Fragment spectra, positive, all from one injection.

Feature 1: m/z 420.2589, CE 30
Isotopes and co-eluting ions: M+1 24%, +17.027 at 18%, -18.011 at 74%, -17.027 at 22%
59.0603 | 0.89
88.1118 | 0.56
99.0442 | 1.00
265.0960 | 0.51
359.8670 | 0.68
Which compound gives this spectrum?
Ion formula probably C20H38NO8+. A better scan would help confirm this. Much of the strong signal is not assigned to this ion. tR 284 s.

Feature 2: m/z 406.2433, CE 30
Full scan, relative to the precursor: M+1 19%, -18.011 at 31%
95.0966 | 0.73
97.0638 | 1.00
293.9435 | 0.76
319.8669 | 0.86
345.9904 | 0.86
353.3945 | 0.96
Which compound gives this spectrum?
Ion formula probably C19H36NO8+. A better scan would help confirm this. Much of the strong signal is not assigned to this ion. tR 284 s.

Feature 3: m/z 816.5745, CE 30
86.0963 | 0.03
104.1069 | 0.01
124.9999 | 0.02
184.0731 | 1.00 <C5H15NO4P+>
185.0771 | 0.02
285.1826 | 0.02
520.9801 | 0.01
Annotation?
Ion formula probably C44H83NO10P+. Likely class: Glycerophospholipids. (p = 0.81) The spectrum may be mixed. tR 283 s.

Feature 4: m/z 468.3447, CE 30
62.0598 | 0.96 <C2H8NO+>
74.9213 | 0.60
75.0437 | 0.71 <C3H7O2+>
88.1118 | 0.92 <C5H14N+>
89.0598 | 1.00
133.0859 | 0.98
344.7113 | 0.52
What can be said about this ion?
Tentatively the lipid LPE O-18:0 (C23H50NO6P, [M+H]+). A better scan would help confirm this. (p = 0.66) The spectrum may be mixed. tR 283 s.

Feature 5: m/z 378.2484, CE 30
52.9175 | 0.65
57.0334 | 0.80 <C3H5O+>
59.0605 | 0.61
85.0373 | 0.66
97.0645 | 0.94 <C6H9O+>
99.0439 | 1.00 <C5H7O2+>
141.0909 | 0.84 <C8H13O2+>
176.0743 | 0.71
Identity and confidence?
Ion formula probably C18H36NO7+. (p = 0.69) The spectrum may be mixed. tR 281 s.

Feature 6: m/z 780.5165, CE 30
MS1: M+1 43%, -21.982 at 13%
86.0965 | 0.03
124.9994 | 0.01
184.0731 | 1.00 <C5H15NO4P+>
185.0756 | 0.02
780.5129 | 0.03 <C43H75NO9P+ precursor>
Annotation?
Ion formula probably C43H75NO9P+. tR 284 s.

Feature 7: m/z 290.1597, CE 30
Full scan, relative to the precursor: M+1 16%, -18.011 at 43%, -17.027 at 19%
127.0753 | 0.40 <C7H11O2+>
169.0858 | 1.00 <C9H13O3+>
204.9580 | 0.28
227.1293 | 0.43
266.0449 | 0.28
What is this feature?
Ion formula probably C13H24NO6+. (p = 0.87). tR 282 s.
Ranked candidates for C13H23NO6 [M+H]+: 26% diethyl 2-[(2S)-4-methyl-1-nitropentan-2-yl]propanedioate, CCOC(=O)C(C(=O)OCC)C(CC(C)C)C[N+](=O)[O-] | 74% none of these

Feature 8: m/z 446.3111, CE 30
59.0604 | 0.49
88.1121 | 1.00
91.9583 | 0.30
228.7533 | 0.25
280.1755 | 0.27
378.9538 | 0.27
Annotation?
Fragments with one fitting formula: 88.1121 C5H14N+, 59.0604 C2H7N2+. Formula: undetermined. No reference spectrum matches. The spectrum may be mixed. tR 282 s.

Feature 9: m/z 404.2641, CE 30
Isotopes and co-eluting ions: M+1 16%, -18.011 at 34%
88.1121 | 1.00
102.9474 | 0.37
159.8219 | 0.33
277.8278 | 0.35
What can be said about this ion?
Ion formula probably C20H38NO7+. A better scan would help confirm this. Much of the strong signal is not assigned to this ion. tR 281 s.

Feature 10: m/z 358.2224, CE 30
88.1116 | 1.00 <C5H14N+>
128.9130 | 0.39
155.0710 | 0.46 <C8H11O3+>
175.1292 | 0.45
313.8824 | 0.44
Identity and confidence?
Ion formula probably C18H32NO6+. A better scan would help confirm this. (p = 0.80) The spectrum may be mixed. tR 282 s.

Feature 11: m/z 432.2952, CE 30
88.1120 | 0.81 <C5H14N+>
102.1273 | 0.21 <C6H16N+>
123.0801 | 0.22 <C8H11O+>
159.0652 | 1.00 <C7H11O4+>
355.2845 | 0.53 <C21H39O4+ (loss of CH3NO3)>
Identity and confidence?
Ion formula probably C22H42NO7+. A better scan would help confirm this. (p = 0.84) The spectrum may be mixed. tR 285 s.

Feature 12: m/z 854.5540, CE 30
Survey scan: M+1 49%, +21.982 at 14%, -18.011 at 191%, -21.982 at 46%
104.1065 | 0.02
124.9999 | 0.02
184.0732 | 1.00 <C5H15NO4P+>
185.0757 | 0.04
854.5557 | 0.03 <C46H81NO11P+ precursor>
Annotation?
Ion formula probably C46H81NO11P+. (p = 0.72). tR 281 s.

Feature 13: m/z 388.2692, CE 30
59.0230 | 0.21
59.0604 | 0.29
86.0812 | 0.25
88.1118 | 1.00 <C5H14N+>
96.1098 | 0.22
102.1280 | 0.23 <C6H16N+>
Best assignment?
Ion formula probably C20H38NO6+. This ion alone may not settle the call. (p = 0.80) The spectrum may be mixed. tR 282 s.

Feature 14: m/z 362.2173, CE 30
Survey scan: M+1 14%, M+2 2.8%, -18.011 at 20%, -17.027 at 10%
97.0649 | 0.37 <C6H9O+>
99.0439 | 1.00 <C5H7O2+>
113.0598 | 0.33 <C6H9O2+>
167.9901 | 0.33
283.2621 | 0.46
304.7666 | 0.33
Annotation?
Composition C17H32NO7+; not identified further. A better scan would help confirm this. (p = 0.92). tR 281 s.
Ranked candidates for C17H28O7 [M+NH4]+: 22% [6-oxo-6-(2-prop-2-enoyloxyethoxy)hexyl] 6-hydroxyhexanoate, C=CC(=O)OCCOC(=O)CCCCCOC(=O)CCCCCO | 78% none of these

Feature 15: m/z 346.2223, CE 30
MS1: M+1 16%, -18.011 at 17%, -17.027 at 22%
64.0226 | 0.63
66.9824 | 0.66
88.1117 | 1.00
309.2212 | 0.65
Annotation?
Ion formula probably C17H32NO6+. A better scan would help confirm this. Much of the strong signal is not assigned to this ion. tR 283 s.

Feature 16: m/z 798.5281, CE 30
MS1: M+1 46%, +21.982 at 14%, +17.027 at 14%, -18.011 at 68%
86.0964 | 0.03
124.9999 | 0.03
184.0731 | 1.00 <C5H15NO4P+>
185.0761 | 0.02
What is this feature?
C43H77NO10P+; most likely C43H76NO10P as [M+H]+. No structure assigned. Likely class: Glycerophospholipids. (p = 0.87). tR 284 s.
Ranked candidates for C43H76NO10P [M+H]+: 15% CCCCCCCCCCCCCCC(=O)OCC(COP(=O)([O-])OCC[N+](C)(C)C)OC(=O)CCCC=CCC1C=CC(=O)C1C=CC(O)CCCCC | 7% CCCCCCCCCCCCCCC(=O)OC(COC(=O)CCCC=CCC1C=CC(=O)C1C=CC(O)CCCCC)COP(=O)([O-])OCC[N+](C)(C)C | 78% none of these

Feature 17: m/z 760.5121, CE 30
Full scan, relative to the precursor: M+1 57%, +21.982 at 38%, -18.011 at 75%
133.0857 | 0.06
184.0731 | 1.00 <C5H15NO4P+>
219.1753 | 0.05
601.4808 | 0.06 <C38H65O5+>
What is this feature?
Tentatively the lipid PS 34:2 (C40H74NO10P, [M+H]+). (p = 0.65). tR 285 s.

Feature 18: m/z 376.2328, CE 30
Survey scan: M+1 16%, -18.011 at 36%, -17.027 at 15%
88.1122 | 1.00 <C5H14N+>
97.0645 | 0.69 <C6H9O+>
99.0436 | 0.51 <C5H7O2+>
113.0595 | 0.53 <C6H9O2+>
127.0619 | 0.45
349.2518 | 0.43
What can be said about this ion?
Ion formula probably C18H34NO7+. (p = 0.67). tR 281 s.

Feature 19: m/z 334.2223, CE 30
57.0521 | 0.35
78.0014 | 0.32
97.0647 | 1.00 <C6H9O+>
101.0596 | 0.44 <C5H9O2+>
109.1010 | 0.36 <C8H13+>
111.0803 | 0.42 <C7H11O+>
113.0597 | 0.87 <C6H9O2+>
123.0800 | 0.35 <C8H11O+>
183.8185 | 0.30
256.2299 | 0.34
Which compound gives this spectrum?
Ion formula probably C16H32NO6+. (p = 0.78) The spectrum may be mixed. tR 282 s.
Ranked candidates for C16H28O6 [M+NH4]+: 43% CCCCOC1C(C2COC(C)(C)O2)OC2OC(C)(C)OC21 | 57% none of these

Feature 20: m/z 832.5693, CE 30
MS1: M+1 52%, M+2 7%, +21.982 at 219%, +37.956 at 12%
125.0003 | 0.02
184.0731 | 1.00 <C5H15NO4P+>
185.0766 | 0.02
744.4933 | 0.01
Identity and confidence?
Ion formula probably C44H83NO11P+. (p = 0.72). tR 282 s.

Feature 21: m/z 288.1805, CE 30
86.0745 | 0.15
88.0753 | 0.34 <C4H10NO+>
97.0647 | 0.18 <C6H9O+>
106.0861 | 1.00 <C4H12NO2+>
227.2024 | 0.21
Best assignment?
Composition C14H26NO5+; not identified further. A better scan would help confirm this. (p = 0.95) The spectrum may be mixed. tR 282 s.

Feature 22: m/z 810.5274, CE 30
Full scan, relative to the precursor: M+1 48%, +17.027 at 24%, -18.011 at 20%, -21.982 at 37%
86.0968 | 0.04
124.9993 | 0.02
161.0189 | 0.02
183.0894 | 0.02
184.0419 | 0.03
184.0731 | 1.00 <C5H15NO4P+>
185.0767 | 0.03
289.9120 | 0.02
810.5237 | 0.02 <C44H77NO10P+ precursor>
What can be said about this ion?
C44H77NO10P+; most likely C44H76NO10P as [M+H]+. No structure assigned. Likely class: Glycerophospholipids. (p = 0.89). tR 283 s.
Ranked candidates: 4% CCCCCCCCCCCCCCCC(=O)OCC(COP(=O)([O-])OCC[N+](C)(C)C)OC(=O)CCCC=CCC1C=CC(=O)C1=CC1OC1CCCCC as [M+H]+ | 3% CCCCCC=CC=CC(=O)CCCCCCCC(=O)OC(COC(=O)CCCCCCCCc1oc(CCC)c(C)c1C)COP(=O)(O)OCC[N+](C)(C)C as [M+H]+ | 3% CCC=CCC(O)C=CC=CCCCCCCCC(=O)OC(COC(=O)CCCCCCCCc1oc(CCC)c(C)c1C)COP(=O)(O)OCC[N+](C)(C)C as [M+H]+ | 3% CCC=CCC(O)C=CC=CCCCCCCCC(=O)OCC(COP(=O)(O)OCC[N+](C)(C)C)OC(=O)CCCCCCCCc1oc(CCC)c(C)c1C as [M+H]+ | 87% none of these

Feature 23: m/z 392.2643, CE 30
57.0699 | 0.11 <C4H9+>
58.0733 | 0.03
71.0853 | 0.19 <C5H11+>
88.1119 | 0.06 <C5H14N+>
97.0647 | 0.05 <C6H9O+>
113.0596 | 0.04
149.0230 | 1.00 <C8H5O3+>
150.0264 | 0.42
167.0336 | 0.12 <C8H7O4+>
168.0375 | 0.05
Best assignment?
Ion formula probably C19H38NO7+. This ion alone may not settle the call. (p = 0.77) The spectrum may be mixed. tR 282 s.

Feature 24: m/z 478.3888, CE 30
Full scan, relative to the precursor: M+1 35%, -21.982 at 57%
59.0601 | 0.05
88.1120 | 1.00 <C5H14N+>
161.1646 | 0.05
454.3811 | 0.05
Best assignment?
Ion formula probably C29H52NO4+. Likely class: Steroids and steroid derivatives. (p = 0.78). tR 284 s.

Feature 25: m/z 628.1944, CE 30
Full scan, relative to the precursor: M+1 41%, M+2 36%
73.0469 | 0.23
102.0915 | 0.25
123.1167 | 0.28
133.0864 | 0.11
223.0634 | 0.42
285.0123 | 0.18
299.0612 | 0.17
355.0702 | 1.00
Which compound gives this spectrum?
Reads as siloxane background ion. (p = 0.95). tR 283 s.

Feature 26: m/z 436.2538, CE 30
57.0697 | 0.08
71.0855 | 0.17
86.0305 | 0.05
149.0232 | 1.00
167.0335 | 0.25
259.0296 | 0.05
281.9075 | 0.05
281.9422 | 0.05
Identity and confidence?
Fragments with one fitting formula: 71.0855 C5H11+, 57.0697 C4H9+. Formula: undetermined. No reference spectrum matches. The spectrum may be mixed. tR 284 s.

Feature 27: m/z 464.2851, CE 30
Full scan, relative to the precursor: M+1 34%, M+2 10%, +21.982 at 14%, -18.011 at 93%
52.0816 | 0.30
74.0964 | 1.00 <C4H12N+>
97.0650 | 0.38 <C6H9O+>
118.1023 | 0.35
Best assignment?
Ion formula probably C22H42NO9+. This ion alone may not settle the call. (p = 0.65). tR 282 s.

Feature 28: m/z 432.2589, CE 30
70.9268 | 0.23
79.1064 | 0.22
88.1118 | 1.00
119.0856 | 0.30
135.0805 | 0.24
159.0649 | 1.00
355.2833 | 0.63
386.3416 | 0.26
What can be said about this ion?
Fragments with one fitting formula: 159.0649 C7H11O4+, 135.0805 C9H11O+, 119.0856 C9H11+, 88.1118 C5H14N+. Formula: undetermined. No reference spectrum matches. The spectrum may be mixed. tR 283 s.

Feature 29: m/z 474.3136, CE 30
59.0605 | 0.10
88.1119 | 0.20 <C5H14N+>
93.0361 | 0.07
98.1005 | 0.07
164.0405 | 0.06
306.1254 | 0.20 <C16H21NO3P+>
362.1875 | 1.00 <C20H29NO3P+>
418.2499 | 0.36 <C24H37NO3P+ (loss of C4H8)>
What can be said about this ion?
Ion formula probably C28H45NO3P+. Likely class: Benzene and substituted derivatives. A better scan would help confirm this. (p = 0.71) The spectrum may be mixed. tR 283 s.
Ranked candidates for C28H44NO3P [M+H]+: 11% CC(C)(C)c1ccc(OP(N)(=O)Oc2ccc(C(C)(C)C)cc2C(C)(C)C)c(C(C)(C)C)c1 (in silico) | 89% none of these

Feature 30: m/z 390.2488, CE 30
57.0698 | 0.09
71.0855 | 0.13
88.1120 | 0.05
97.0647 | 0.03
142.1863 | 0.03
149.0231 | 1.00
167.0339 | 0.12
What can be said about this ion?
Fragments with one fitting formula: 88.1120 C5H14N+, 71.0855 C5H11+, 57.0698 C4H9+. Formula: undetermined. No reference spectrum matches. The spectrum may be mixed. tR 282 s.

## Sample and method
Instrument: Thermo Orbitrap ID-X Tribrid
Run type: pooled QC
Method: positive mode lipidomics, C18
This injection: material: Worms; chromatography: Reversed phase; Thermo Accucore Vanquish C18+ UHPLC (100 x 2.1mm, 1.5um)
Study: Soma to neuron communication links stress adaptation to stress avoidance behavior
